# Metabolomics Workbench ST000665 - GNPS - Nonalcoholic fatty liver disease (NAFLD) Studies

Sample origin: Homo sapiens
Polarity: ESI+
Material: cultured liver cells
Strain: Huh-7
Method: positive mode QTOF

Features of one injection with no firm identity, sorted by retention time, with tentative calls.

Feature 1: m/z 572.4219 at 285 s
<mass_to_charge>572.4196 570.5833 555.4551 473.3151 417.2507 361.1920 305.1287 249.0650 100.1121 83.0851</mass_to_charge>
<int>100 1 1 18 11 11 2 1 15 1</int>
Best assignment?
Fragments with one fitting formula: 100.1121 C6H14N+, 83.0851 C6H11+.

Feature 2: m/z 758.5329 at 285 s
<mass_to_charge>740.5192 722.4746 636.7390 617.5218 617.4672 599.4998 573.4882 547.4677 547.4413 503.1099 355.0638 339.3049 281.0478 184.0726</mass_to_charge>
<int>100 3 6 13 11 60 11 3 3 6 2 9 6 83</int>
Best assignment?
Best ion formula, uncertain: C41H77NO9P+. Confidence 0.59.
Peaks: m/z 184.0726 C5H15NO4P+ | m/z 339.3049 C25H39+ | m/z 573.4882 C37H65O4+ | m/z 599.4998 C39H67O4+ | m/z 617.4672 C38H66O4P+ | m/z 740.5192 C41H75NO8P+ loss of H2O

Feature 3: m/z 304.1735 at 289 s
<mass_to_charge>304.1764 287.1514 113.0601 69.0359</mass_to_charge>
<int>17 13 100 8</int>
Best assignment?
Tentatively C=C(C)C(=O)OCCOCCOCCOC(=O)C(=C)C or a related isomer (C14H22O6, [M+NH4]+). Confidence 0.52.
Ranked candidates for C14H22O6 [M+NH4]+: C=C(C)C(=O)OCCOCCOCCOC(=O)C(=C)C 47% | none of these 53%
Peaks: m/z 113.0601 C6H9O2+ | m/z 304.1764 precursor

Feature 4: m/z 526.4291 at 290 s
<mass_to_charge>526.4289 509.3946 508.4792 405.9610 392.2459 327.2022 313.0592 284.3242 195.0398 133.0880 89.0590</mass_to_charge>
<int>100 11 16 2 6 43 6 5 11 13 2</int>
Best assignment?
Best ion formula, uncertain: C27H60NO8+. This spectrum alone may not be enough to confirm it.

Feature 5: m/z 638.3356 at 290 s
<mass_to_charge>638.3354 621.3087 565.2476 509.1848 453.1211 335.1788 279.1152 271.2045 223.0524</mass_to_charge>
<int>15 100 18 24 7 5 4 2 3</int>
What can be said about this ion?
Best ion formula, uncertain: C33H54NO7P2+. Confidence 0.59.
Ranked candidates for C33H50O7P2 [M+NH4]+: CC(C)(C)c1ccc(OP2OCC3(CO2)COP(=O)(Oc2ccc(C(C)(C)C)cc2C(C)(C)C)OC3)c(C(C)(C)C)c1 39% | none of these 61%
Peaks: m/z 453.1211 C21H27O7P2+ | m/z 509.1848 C25H35O7P2+ | m/z 565.2476 C29H43O7P2+ loss of C4H11N | m/z 621.3087 C33H51O7P2+ loss of NH3 | m/z 638.3354 precursor

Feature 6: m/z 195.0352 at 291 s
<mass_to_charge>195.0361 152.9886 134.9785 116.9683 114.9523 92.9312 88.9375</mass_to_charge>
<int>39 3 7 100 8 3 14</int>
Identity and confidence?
Best ion formula, uncertain: C13H8P+. Possibly formed in the source. Some main peaks are unassigned, so the spectrum may be mixed.

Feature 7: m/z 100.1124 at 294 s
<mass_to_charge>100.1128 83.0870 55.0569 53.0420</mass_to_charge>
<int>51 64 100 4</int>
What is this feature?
Composition C6H14N+; not identified further.

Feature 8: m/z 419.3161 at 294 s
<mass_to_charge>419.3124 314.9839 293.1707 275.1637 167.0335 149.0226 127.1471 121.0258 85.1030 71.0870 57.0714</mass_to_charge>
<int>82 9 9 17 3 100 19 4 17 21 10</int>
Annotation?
Best ion formula, uncertain: C26H43O4+. This spectrum alone may not be enough to confirm it. Confidence 0.57.
Peaks: m/z 127.1471 C9H19+ | m/z 149.0226 C8H5O3+ | m/z 275.1637 C17H23O3+ | m/z 419.3124 precursor

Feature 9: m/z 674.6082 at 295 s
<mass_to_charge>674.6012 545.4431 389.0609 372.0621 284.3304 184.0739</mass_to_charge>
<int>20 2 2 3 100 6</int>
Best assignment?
Candidate ion formulas, none certain: C43H80NO4+ 0.36.

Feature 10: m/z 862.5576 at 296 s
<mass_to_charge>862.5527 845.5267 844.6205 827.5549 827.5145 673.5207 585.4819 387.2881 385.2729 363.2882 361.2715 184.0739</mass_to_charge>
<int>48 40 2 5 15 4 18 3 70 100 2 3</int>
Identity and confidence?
Best ion formula, uncertain: C48H81NO10P+.
Peaks: m/z 363.2882 C23H39O3+ | m/z 845.5267 C48H78O10P+ loss of NH3 | m/z 862.5527 precursor

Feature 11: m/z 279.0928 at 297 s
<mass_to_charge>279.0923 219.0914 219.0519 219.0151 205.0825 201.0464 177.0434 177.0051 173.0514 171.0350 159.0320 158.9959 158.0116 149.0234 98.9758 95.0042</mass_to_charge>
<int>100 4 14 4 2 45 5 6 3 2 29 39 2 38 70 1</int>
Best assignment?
Composition C18H16OP+; not identified further. Some main peaks are unassigned, so the spectrum may be mixed.

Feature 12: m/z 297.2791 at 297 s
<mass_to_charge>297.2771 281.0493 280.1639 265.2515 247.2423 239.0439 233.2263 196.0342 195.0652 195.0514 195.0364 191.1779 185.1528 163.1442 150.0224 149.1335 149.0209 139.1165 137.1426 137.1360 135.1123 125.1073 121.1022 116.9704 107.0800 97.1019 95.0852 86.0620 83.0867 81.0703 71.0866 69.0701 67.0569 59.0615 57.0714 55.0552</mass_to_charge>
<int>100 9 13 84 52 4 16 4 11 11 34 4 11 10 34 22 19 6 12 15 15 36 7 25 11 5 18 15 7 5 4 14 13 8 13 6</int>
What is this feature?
Probably FA 18:1 methyl ester, C19H36O2, as [M+H]+.

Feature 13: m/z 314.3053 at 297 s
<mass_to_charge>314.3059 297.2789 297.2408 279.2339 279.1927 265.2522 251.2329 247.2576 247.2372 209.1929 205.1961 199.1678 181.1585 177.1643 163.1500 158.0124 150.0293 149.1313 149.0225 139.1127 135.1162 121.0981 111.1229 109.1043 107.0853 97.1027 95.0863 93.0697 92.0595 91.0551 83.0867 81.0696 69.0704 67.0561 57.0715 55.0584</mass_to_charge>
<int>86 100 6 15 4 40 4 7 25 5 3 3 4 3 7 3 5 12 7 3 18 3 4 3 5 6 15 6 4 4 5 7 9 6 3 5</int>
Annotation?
Tentatively the lipid FA 18:1 methyl ester (C19H36O2, [M+NH4]+). Confidence 0.70.
Peaks: m/z 69.0704 C5H9+ | m/z 81.0696 C6H9+ | m/z 91.0551 C7H7+ | m/z 93.0697 C7H9+ | m/z 95.0863 C7H11+ | m/z 107.0853 C8H11+ | m/z 135.1162 C10H15+ | m/z 149.1313 C11H17+ | m/z 265.2522 C18H33O+ loss of CH7NO | m/z 297.2789 C19H37O2+ loss of NH3 | m/z 314.3059 precursor

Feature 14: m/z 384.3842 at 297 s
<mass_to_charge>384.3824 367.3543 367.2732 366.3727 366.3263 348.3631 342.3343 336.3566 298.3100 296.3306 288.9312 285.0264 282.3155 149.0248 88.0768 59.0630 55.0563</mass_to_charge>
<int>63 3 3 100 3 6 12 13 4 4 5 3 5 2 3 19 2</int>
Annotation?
Best ion formula, uncertain: C24H50NO2+. Confidence 0.79.
Peaks: m/z 282.3155 C19H40N+ | m/z 296.3306 C20H42N+ loss of C4H8O2 | m/z 342.3343 C21H44NO2+ loss of C3H6 | m/z 348.3631 C24H46N+ loss of 2 H2O | m/z 366.3727 C24H48NO+ loss of H2O | m/z 384.3824 precursor

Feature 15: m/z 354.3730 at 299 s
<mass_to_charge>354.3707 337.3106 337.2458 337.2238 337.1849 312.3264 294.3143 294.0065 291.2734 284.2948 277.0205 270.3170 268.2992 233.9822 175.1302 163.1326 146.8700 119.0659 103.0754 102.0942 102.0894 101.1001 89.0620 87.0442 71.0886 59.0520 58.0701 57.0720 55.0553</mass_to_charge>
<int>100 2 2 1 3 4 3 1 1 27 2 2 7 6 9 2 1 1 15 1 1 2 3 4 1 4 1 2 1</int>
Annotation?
Ion C23H48NO+, likely [M+H]+ of C23H47NO; structure open.

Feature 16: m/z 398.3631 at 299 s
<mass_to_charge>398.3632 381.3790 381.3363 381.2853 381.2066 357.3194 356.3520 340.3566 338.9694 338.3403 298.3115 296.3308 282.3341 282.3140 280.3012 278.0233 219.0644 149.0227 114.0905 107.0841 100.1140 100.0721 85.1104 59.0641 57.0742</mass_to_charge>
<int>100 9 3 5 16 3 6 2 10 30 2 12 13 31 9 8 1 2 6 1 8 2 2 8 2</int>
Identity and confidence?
Best ion formula, uncertain: C24H48NO3+. Confidence 0.55.
Peaks: m/z 114.0905 C6H12NO+ | m/z 280.3012 C19H38N+ | m/z 282.3140 C19H40N+ | m/z 296.3308 C20H42N+ | m/z 298.3115 C19H40NO+ | m/z 338.3403 C22H44NO+ loss of C2H4O2 | m/z 340.3566 C22H46NO+ loss of C2H2O2 | m/z 356.3520 C22H46NO2+ loss of C2H2O | m/z 381.3363 C24H45O3+ loss of NH3 | m/z 398.3632 precursor
